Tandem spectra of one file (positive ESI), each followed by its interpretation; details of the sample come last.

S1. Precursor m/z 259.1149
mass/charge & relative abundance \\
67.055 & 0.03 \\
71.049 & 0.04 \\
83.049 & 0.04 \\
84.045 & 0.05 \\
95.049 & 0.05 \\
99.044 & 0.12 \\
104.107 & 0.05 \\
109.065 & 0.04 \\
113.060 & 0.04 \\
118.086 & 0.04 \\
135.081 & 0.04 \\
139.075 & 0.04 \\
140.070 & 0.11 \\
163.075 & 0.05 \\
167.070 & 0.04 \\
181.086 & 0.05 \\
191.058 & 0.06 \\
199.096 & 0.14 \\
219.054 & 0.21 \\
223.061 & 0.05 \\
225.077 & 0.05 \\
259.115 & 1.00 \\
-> Small ions: 118.086 C5H12NO2+, 104.107 C5H14NO+, 84.045 C4H6NO+, 71.049 C4H7O+, 67.055 C5H7+. Possible markers: 104.107 (choline), 84.045 (glutamate or glutamine fragment). No formula scored well. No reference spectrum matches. Elutes at 0.7 min.

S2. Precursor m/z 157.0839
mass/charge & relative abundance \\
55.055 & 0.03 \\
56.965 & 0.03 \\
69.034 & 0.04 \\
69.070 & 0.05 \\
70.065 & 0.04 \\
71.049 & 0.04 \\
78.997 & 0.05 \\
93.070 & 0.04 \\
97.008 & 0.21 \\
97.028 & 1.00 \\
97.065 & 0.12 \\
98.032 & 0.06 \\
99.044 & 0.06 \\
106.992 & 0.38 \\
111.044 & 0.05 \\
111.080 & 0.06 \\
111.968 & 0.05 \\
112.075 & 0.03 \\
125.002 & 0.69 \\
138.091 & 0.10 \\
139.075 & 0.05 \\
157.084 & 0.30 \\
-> Ion formula probably C6H14NaO3+. Some main peaks are unassigned, so the spectrum may be mixed. Elutes at 0.7 min.

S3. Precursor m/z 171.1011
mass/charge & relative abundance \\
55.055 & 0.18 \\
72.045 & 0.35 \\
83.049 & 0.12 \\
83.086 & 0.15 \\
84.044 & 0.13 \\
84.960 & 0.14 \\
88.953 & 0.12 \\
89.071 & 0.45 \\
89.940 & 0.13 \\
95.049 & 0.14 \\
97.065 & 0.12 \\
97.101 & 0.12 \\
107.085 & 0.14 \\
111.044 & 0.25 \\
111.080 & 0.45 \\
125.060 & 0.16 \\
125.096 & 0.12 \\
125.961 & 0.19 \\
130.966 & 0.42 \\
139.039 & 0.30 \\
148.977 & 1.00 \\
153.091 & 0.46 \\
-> Likely formula C9H14O3 ([M+H]+, ion C9H15O3+). Some main peaks are unassigned, so the spectrum may be mixed. Elutes at 0.7 min.

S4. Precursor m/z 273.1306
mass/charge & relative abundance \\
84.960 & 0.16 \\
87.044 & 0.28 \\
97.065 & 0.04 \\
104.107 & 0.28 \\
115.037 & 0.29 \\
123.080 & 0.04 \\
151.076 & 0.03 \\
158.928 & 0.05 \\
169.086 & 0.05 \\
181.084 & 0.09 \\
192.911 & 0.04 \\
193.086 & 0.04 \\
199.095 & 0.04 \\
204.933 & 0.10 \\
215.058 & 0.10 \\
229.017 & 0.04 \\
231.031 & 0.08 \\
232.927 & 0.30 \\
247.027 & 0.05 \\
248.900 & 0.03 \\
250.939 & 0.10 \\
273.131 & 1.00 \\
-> Ion formula C11H22NaO6+; adduct and structure open. This scan alone may not settle the call. Elutes at 0.7 min.

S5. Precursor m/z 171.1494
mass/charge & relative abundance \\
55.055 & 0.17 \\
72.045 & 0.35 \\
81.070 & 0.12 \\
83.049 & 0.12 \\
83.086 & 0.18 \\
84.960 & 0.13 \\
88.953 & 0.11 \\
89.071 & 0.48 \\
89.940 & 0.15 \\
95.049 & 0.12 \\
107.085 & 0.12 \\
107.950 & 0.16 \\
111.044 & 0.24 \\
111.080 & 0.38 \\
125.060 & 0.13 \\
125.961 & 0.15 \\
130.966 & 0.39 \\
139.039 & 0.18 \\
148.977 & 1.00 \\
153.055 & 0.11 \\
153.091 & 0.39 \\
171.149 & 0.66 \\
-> Ion formula probably C9H19N2O+. This scan alone may not settle the call. Some main peaks are unassigned, so the spectrum may be mixed. Elutes at 0.7 min.

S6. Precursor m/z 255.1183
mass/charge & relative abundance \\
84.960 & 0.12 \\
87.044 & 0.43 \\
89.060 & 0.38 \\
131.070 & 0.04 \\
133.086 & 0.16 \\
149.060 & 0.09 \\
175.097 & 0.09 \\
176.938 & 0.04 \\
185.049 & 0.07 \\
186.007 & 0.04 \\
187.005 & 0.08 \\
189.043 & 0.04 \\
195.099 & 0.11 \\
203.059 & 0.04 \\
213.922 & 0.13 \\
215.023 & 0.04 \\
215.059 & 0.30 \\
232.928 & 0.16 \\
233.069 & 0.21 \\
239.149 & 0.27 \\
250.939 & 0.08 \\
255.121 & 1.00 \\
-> Ion formula probably C11H20NaO5+. This scan alone may not settle the call. Elutes at 0.8 min.

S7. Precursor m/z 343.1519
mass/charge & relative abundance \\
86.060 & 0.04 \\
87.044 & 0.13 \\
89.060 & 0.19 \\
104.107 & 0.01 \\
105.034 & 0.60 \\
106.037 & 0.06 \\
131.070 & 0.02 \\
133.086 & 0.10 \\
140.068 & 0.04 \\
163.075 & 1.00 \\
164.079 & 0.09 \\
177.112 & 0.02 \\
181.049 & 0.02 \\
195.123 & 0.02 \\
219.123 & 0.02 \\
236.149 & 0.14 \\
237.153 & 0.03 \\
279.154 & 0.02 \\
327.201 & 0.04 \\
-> [M+H]+ of C20H22O5; best candidate, uncertain: Di(propylene glycol) dibenzoate, CC(COCC(C)OC(=O)c1ccccc1)OC(=O)c1ccccc1. Likely class: Benzene and substituted derivatives. This scan alone may not settle the call. Elutes at 0.7 min.
Fragment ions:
- 163.075 C10H11O2+
- 105.034 C7H5O+
- 87.044 C4H7O2+
Structure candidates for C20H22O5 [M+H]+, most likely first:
- Di(propylene glycol) dibenzoate, CC(COCC(C)OC(=O)c1ccccc1)OC(=O)c1ccccc1, p=0.54
- 2-(2-benzoyloxypropoxy)propyl benzoate, CC(COC(=O)c1ccccc1)OCC(C)OC(=O)c1ccccc1, p=0.09
- 3-(3-benzoyloxypropoxy)propyl benzoate, O=C(OCCCOCCCOC(=O)c1ccccc1)c1ccccc1, p=0.08
- 2-(1-benzoyloxypropan-2-yloxy)propyl benzoate, CC(COC(=O)c1ccccc1)OC(C)COC(=O)c1ccccc1, p=0.07
- other, p=0.22

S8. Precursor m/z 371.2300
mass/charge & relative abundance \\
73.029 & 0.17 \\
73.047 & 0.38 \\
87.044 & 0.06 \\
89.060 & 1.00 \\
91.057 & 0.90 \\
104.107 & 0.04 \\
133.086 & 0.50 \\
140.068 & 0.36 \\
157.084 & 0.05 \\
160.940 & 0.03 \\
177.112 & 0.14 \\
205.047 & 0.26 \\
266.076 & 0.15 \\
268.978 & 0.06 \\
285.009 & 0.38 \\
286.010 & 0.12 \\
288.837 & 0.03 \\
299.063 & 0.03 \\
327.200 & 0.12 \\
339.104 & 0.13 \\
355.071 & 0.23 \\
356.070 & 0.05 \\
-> Ion formula probably C16H35O9+. Another ion of the same compound would help confirm this. Some main peaks are unassigned, so the spectrum may be mixed. Elutes at 0.7 min.

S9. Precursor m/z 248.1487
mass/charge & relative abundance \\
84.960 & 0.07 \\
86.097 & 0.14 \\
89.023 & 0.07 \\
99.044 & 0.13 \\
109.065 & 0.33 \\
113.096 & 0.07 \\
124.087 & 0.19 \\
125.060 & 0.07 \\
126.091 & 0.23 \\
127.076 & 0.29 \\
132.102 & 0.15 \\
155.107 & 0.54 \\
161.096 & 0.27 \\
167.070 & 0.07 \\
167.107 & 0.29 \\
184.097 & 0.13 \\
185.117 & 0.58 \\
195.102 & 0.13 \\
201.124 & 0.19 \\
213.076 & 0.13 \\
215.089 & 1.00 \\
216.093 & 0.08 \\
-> Ion formula probably C11H22NO5+. Elutes at 0.8 min.
Fragment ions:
- 195.102 C11H15O3+ (loss of 2 H2O + NH3)
- 185.117 C10H17O3+ (loss of CH5NO2)
- 184.097 C9H14NO3+ (loss of C2H8O2)
- 167.107 C10H15O2+ (loss of CH7NO3)
- 167.070 C9H11O3+ (loss of C2H11NO2)
- 155.107 C9H15O2+ (loss of C2H7NO3)
- 127.076 C7H11O2+
- 125.060 C7H9O2+
- 113.096 C7H13O+
- 109.065 C7H9O+
- 99.044 C5H7O2+
- 89.023 C3H5O3+

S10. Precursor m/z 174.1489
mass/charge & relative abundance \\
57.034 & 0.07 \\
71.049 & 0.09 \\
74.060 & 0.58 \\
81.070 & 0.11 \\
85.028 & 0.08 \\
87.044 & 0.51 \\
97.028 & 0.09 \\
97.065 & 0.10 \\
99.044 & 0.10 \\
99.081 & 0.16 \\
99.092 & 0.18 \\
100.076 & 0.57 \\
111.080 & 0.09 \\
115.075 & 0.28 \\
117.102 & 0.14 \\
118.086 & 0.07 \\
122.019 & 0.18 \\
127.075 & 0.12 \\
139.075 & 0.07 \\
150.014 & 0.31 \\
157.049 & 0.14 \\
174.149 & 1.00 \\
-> Likely formula C9H19NO2 ([M+H]+, ion C9H20NO2+). Elutes at 0.7 min.
Fragment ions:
- 174.149 C9H20NO2+ precursor
- 118.086 C5H12NO2+ (loss of C4H8)
- 115.075 C6H11O2+ (loss of C3H9N)
- 111.080 C7H11O+ (loss of C2H9NO)
- 100.076 C5H10NO+ (loss of C4H10O)
- 99.081 C6H11O+ (loss of C3H9NO)
- 97.065 C6H9O+ (loss of C3H11NO)
- 87.044 C4H7O2+ (loss of C5H13N)
- 85.028 C4H5O2+ (loss of C5H15N)
- 81.070 C6H9+ (loss of C3H11NO2)
- 74.060 C3H8NO+
- 71.049 C4H7O+
- 57.034 C3H5O+
Structure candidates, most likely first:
- CC1(C)CC(O)CC(C)(C)N1O as [M+H]+, p=0.23
- 4-Hydroxynonenal, CCCCCC(O)C=CC=O as [M+NH4]+, p=0.04
- other, p=0.73

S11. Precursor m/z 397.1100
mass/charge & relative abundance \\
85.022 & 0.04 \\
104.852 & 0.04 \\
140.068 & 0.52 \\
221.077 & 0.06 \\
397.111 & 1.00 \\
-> Ion formula probably C16H22NaO10+. This scan alone may not settle the call. Elutes at 0.8 min.

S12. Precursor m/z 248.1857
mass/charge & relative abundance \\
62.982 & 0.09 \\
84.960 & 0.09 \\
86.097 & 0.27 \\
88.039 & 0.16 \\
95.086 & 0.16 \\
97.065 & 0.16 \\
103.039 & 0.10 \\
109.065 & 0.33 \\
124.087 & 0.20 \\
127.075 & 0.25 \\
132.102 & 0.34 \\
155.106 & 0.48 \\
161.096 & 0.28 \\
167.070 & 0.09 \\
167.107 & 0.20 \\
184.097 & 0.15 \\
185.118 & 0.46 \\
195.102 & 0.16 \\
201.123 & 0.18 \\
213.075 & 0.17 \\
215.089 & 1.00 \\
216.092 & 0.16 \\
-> Ion formula probably C12H26NO4+. Elutes at 0.8 min.
Fragment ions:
- 185.118 C10H17O3+ (loss of C2H9NO)
- 167.107 C10H15O2+ (loss of C2H11NO2)
- 155.106 C9H15O2+ (loss of C3H11NO2)
- 127.075 C7H11O2+
- 109.065 C7H9O+
- 103.039 C4H7O3+
- 97.065 C6H9O+
- 95.086 C7H11+

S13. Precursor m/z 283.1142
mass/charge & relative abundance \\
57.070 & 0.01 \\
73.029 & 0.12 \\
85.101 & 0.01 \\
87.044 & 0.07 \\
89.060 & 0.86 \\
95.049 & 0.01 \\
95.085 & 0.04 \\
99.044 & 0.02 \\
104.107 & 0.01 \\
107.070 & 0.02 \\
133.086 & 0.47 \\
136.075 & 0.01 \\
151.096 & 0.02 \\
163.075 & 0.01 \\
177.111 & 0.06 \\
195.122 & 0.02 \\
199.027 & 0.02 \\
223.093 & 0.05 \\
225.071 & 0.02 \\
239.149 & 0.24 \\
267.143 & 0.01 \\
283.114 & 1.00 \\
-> Ion formula probably C12H20NaO6+. Elutes at 0.7 min.
Fragment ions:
- 283.114 C12H20NaO6+ precursor
- 223.093 C10H16NaO4+ (loss of C2H4O2)
- 177.111 C8H17O4+
- 133.086 C6H13O3+
- 95.085 C7H11+
- 89.060 C4H9O2+
- 87.044 C4H7O2+
- 73.029 C3H5O2+

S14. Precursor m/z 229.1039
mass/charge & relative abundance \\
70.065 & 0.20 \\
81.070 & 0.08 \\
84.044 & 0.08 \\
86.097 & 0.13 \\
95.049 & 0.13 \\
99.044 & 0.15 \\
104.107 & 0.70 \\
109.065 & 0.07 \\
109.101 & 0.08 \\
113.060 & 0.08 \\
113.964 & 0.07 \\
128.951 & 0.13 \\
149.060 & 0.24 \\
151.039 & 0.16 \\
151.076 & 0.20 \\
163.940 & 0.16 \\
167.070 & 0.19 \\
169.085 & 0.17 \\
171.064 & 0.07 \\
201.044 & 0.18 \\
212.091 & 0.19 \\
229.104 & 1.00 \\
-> No formula scored well. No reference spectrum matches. Elutes at 0.7 min.

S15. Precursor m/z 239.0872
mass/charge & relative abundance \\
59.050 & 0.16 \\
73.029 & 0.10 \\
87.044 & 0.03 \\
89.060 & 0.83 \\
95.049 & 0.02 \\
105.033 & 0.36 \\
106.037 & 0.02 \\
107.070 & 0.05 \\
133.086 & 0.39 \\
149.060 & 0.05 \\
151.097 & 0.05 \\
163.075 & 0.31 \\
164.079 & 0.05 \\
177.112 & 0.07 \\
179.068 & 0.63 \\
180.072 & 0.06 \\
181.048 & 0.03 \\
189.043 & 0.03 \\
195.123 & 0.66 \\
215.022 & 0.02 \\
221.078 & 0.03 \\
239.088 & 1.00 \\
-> Small ions: 107.070 C4H11O3+, 89.060 C4H9O2+, 73.029 C3H5O2+, 59.050 C3H7O+. Possible markers: 89.060 (polyethylene glycol unit). No formula scored well. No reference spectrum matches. Elutes at 0.7 min.

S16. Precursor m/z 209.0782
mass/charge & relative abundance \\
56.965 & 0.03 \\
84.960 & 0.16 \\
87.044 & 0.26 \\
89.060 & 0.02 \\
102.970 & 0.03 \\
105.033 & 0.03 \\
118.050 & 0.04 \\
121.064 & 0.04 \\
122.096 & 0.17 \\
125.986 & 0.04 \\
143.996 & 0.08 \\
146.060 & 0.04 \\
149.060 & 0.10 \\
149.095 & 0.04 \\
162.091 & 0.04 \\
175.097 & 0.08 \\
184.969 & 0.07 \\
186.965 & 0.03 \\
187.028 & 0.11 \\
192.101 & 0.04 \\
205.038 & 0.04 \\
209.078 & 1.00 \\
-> Ion formula C9H14NaO4+; adduct and structure open. Another ion of the same compound would help confirm this. Elutes at 0.8 min.

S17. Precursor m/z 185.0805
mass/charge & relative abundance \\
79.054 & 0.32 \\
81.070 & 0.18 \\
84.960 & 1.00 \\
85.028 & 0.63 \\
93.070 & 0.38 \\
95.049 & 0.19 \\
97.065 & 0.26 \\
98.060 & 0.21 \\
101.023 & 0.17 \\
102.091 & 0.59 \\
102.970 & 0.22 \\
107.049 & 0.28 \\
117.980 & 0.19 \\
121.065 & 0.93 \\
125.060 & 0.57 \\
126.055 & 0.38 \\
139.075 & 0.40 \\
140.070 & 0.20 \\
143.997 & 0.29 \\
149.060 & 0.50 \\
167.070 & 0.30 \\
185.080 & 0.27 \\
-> Likely formula C9H12O4 ([M+H]+, ion C9H13O4+). Elutes at 0.7 min.
Fragment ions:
- 185.080 C9H13O4+ precursor
- 167.070 C9H11O3+ (loss of H2O)
- 149.060 C9H9O2+ (loss of 2 H2O)
- 139.075 C8H11O2+ (loss of CH2O2)
- 125.060 C7H9O2+ (loss of C2H4O2)
- 121.065 C8H9O+ (loss of CH2O2 + H2O)
- 107.049 C7H7O+ (loss of C2H6O3)
- 101.023 C4H5O3+ (loss of C5H8O)
- 97.065 C6H9O+ (loss of C3H4O3)
- 95.049 C6H7O+ (loss of C3H6O3)
- 93.070 C7H9+ (loss of C2H4O4)
- 85.028 C4H5O2+
- 81.070 C6H9+
- 79.054 C6H7+

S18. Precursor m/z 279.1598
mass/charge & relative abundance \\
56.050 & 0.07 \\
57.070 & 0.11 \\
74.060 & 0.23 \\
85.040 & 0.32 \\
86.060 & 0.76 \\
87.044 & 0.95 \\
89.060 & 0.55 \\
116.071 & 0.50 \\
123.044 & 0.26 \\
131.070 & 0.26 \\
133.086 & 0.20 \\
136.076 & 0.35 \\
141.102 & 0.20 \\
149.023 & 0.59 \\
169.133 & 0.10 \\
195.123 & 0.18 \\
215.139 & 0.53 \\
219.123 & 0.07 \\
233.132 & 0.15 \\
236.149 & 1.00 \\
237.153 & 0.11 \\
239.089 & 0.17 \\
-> Likely formula C16H22O4 ([M+H]+, ion C16H23O4+). Some main peaks are unassigned, so the spectrum may be mixed. Elutes at 0.7 min.

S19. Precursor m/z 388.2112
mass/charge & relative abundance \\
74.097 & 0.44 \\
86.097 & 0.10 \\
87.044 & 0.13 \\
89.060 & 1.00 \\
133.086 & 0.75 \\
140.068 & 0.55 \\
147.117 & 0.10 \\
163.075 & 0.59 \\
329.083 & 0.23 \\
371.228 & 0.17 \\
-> Ion formula probably C22H30NO5+. Elutes at 0.8 min.
Fragment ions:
- 163.075 C10H11O2+
- 147.117 C11H15+
- 87.044 C4H7O2+
- 86.097 C5H12N+
- 74.097 C4H12N+

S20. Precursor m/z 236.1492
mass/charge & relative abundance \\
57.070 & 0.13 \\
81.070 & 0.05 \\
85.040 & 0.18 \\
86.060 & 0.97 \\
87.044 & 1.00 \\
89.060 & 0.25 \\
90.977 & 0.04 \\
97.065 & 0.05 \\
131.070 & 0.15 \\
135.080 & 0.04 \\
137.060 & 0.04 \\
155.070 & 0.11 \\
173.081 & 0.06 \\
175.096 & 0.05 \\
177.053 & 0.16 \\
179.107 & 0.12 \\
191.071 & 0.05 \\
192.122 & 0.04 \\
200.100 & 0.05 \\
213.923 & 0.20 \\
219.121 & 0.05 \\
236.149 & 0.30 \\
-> Ion formula probably C10H22NO5+. Elutes at 0.8 min.
Fragment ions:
- 236.149 C10H22NO5+ precursor
- 192.122 C8H18NO4+ (loss of C2H4O)
- 175.096 C8H15O4+ (loss of C2H7NO)
- 173.081 C8H13O4+ (loss of C2H9NO)
- 155.070 C8H11O3+ (loss of C2H11NO2)
- 137.060 C8H9O2+ (loss of C2H13NO3)
- 131.070 C6H11O3+
- 97.065 C6H9O+
- 89.060 C4H9O2+
- 87.044 C4H7O2+
- 81.070 C6H9+
- 57.070 C4H9+

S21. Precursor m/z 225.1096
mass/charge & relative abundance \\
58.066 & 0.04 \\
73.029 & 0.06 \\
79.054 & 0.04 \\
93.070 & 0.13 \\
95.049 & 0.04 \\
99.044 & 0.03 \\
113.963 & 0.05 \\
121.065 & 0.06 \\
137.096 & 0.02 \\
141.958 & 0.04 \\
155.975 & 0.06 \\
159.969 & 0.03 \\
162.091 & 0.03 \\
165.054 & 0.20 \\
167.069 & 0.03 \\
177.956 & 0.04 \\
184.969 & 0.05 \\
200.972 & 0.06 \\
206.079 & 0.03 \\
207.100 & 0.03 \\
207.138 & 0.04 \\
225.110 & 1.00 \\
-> Likely formula C10H18O4 ([M+Na]+, ion C10H18NaO4+). Elutes at 0.8 min.

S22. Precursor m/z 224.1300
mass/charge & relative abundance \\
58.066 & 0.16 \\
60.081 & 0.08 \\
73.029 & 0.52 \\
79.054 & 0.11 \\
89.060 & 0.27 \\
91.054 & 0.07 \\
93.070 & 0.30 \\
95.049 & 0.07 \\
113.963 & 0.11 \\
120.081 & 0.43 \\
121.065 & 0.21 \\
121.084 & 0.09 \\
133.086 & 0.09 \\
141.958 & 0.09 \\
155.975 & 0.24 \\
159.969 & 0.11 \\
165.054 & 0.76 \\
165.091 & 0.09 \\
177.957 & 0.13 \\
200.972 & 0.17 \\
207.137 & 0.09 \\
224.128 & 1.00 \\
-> Small ions: 120.081 C8H10N+, 93.070 C7H9+, 91.054 C7H7+, 89.060 C4H9O2+, 79.054 C6H7+, 73.029 C3H5O2+, 60.081 C3H10N+, 58.066 C3H8N+. Possible markers: 120.081 (phenylalanine immonium), 89.060 (polyethylene glycol unit). No formula scored well. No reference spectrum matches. Elutes at 0.7 min.

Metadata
Sample origin: Homo sapiens
Mass spectrometer: Q Exactive
Sample metadata: time: day 3; extract: ethanol-water (9:1); material: oral cavity swab; method: C18 reverse phase, positive ESI, Q Exactive
